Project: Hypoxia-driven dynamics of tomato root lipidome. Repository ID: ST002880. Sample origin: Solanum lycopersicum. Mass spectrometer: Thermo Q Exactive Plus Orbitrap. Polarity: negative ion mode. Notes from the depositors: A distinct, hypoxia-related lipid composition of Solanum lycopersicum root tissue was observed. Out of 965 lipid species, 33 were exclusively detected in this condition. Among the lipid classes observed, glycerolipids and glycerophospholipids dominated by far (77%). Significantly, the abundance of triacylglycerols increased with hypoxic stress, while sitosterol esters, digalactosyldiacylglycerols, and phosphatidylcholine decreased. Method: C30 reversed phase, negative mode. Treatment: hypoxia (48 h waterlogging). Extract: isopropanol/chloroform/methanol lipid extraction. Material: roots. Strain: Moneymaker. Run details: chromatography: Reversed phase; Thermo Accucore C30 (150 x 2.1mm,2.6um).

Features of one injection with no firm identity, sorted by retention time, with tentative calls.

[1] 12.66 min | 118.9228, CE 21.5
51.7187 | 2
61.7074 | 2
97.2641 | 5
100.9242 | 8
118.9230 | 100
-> Reads as inorganic or metal-containing ion. This scan alone may not settle the call.

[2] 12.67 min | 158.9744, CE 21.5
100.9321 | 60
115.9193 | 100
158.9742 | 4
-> Reads as inorganic or metal-containing ion.

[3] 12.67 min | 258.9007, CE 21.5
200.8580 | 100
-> Reads as inorganic or metal-containing ion.

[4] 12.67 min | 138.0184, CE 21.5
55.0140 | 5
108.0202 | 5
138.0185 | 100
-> Reads as inorganic or metal-containing ion. This scan alone may not settle the call.

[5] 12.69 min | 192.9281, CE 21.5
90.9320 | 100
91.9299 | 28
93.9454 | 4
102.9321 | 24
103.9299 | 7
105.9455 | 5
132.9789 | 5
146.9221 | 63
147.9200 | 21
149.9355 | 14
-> Reads as inorganic or metal-containing ion.

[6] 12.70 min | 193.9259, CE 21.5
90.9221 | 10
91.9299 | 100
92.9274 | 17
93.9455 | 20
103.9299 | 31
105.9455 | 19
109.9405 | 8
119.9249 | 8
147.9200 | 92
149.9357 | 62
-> Reads as inorganic or metal-containing ion.

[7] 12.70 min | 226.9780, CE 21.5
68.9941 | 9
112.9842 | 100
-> Reads as inorganic or metal-containing ion.

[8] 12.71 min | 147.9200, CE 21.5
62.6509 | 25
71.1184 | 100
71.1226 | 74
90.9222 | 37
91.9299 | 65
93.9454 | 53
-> Reads as inorganic or metal-containing ion. This scan alone may not settle the call.

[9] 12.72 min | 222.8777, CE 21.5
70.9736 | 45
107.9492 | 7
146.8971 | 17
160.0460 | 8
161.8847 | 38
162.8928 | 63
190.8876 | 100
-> Reads as inorganic or metal-containing ion.

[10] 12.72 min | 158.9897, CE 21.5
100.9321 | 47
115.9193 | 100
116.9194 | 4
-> Reads as inorganic or metal-containing ion. The spectrum may be mixed.

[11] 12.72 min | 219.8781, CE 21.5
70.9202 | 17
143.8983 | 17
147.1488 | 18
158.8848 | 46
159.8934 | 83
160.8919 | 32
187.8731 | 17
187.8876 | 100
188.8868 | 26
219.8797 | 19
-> Reads as inorganic or metal-containing ion.

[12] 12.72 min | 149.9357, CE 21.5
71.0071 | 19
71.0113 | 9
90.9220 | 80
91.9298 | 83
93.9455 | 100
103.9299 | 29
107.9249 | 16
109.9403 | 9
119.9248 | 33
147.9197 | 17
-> Reads as inorganic or metal-containing ion.

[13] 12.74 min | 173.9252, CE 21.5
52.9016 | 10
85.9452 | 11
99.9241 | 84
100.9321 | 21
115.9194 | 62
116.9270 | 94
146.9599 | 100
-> Reads as inorganic or metal-containing ion.

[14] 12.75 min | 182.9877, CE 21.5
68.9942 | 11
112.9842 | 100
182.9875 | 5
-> Reads as inorganic or metal-containing ion. This scan alone may not settle the call.

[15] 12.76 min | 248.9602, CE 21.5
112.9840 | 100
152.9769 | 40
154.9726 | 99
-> Reads as inorganic or metal-containing ion.

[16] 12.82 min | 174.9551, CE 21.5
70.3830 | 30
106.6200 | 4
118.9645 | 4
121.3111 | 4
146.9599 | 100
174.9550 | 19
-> Reads as calcium adduct ion (CaC3H3O6-).

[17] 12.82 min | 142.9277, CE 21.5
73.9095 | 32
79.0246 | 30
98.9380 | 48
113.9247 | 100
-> Reads as inorganic or metal-containing ion.

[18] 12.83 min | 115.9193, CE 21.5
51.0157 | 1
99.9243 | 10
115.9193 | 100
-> Reads as inorganic or metal-containing ion. This scan alone may not settle the call.

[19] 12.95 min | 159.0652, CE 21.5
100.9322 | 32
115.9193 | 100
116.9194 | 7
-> Reads as inorganic or metal-containing ion. The spectrum may be mixed.

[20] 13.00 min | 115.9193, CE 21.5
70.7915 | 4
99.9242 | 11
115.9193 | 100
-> Reads as inorganic or metal-containing ion. This scan alone may not settle the call.

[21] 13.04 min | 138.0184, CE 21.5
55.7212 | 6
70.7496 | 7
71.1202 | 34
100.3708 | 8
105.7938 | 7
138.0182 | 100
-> Reads as inorganic or metal-containing ion. This scan alone may not settle the call.

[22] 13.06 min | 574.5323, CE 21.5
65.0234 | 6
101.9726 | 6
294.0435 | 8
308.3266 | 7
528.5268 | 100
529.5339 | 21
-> Reads as inorganic or metal-containing ion. This scan alone may not settle the call.

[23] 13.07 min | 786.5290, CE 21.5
255.2326 | 31 (C16H31O2-)
279.2328 | 100 (C18H31O2-)
524.2975 | 4 (C24H47NO9P-)
786.5289 | 84 (C42H77NO10P- (precursor))
-> C42H77NO10P-; most likely C42H78NO10P as [M-H]-. No structure assigned. Class: Glycerophospholipids.
Chance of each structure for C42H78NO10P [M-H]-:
- CCCCCC=CCC=CCCCCCCCC(=O)OC(COC(=O)CCCCCCCCCCCCCCC)COP(=O)(O)OCCNC(C)C(=O)O, p=0.07
- CCCCCC=CCC=CCCCCCCCC(=O)OC(COC(=O)CCCCCCCCCCCCCCC)COP(=O)(O)OCCNC(=O)OCC (in silico), p=0.04
- none of these, p=0.89

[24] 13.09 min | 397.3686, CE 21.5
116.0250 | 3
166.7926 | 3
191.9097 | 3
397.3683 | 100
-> Best ion formula, uncertain: C25H49O3-. This scan alone may not settle the call.

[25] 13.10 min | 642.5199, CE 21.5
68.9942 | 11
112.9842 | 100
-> Reads as inorganic or metal-containing ion. This scan alone may not settle the call.

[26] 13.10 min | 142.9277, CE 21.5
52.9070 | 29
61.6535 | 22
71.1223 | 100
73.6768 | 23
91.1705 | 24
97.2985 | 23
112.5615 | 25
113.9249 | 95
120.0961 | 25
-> Reads as inorganic or metal-containing ion. This scan alone may not settle the call.

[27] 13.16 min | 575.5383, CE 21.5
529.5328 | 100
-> Reads as inorganic or metal-containing ion. This scan alone may not settle the call.

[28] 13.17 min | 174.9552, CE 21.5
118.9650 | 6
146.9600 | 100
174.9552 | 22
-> Reads as inorganic or metal-containing ion. This scan alone may not settle the call.

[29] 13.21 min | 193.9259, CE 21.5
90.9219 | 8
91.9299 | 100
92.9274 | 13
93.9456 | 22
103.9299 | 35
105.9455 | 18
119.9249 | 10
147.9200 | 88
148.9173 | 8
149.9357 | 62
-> Reads as inorganic or metal-containing ion.

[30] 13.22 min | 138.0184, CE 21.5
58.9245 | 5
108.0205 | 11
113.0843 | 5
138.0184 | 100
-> Reads as inorganic or metal-containing ion. This scan alone may not settle the call.
